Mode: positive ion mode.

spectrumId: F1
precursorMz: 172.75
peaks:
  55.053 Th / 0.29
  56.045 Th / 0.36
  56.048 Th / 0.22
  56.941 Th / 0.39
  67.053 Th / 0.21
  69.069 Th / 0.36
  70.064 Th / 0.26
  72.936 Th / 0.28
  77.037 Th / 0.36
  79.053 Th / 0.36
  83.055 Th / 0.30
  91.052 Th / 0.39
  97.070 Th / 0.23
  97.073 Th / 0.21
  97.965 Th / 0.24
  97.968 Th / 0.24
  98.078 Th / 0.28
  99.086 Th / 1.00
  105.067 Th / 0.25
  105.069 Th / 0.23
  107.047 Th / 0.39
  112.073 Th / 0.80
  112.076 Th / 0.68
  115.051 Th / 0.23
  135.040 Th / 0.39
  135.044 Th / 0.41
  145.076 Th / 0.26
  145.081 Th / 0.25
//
No confident match or formula. Retention 699 s.

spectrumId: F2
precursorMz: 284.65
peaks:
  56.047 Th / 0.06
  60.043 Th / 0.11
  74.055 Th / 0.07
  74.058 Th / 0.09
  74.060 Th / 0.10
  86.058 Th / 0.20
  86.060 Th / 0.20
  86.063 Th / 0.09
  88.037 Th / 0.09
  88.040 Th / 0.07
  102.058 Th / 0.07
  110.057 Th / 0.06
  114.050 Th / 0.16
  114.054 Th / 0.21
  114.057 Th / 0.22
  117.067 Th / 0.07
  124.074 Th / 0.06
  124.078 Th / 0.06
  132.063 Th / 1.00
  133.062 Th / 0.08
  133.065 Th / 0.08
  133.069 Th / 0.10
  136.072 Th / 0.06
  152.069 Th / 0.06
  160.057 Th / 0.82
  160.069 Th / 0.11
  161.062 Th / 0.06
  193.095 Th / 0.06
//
Small ions: 74.060 C3H8NO+. Retention 699 s.

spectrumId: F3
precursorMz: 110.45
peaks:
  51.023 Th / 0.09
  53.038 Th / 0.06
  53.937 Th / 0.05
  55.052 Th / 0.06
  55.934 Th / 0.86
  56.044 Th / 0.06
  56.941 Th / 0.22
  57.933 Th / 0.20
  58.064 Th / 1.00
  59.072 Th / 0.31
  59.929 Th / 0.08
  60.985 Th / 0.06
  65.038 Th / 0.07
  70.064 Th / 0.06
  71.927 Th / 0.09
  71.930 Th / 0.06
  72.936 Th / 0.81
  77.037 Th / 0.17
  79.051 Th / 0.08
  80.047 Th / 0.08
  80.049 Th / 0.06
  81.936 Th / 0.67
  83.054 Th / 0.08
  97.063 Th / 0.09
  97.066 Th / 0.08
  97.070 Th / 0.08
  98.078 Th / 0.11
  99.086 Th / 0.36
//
No annotation. Retention 699 s.

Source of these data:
Species named by the depositors: Water
Sample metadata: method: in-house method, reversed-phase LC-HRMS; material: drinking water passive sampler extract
Keywords: Network
Repository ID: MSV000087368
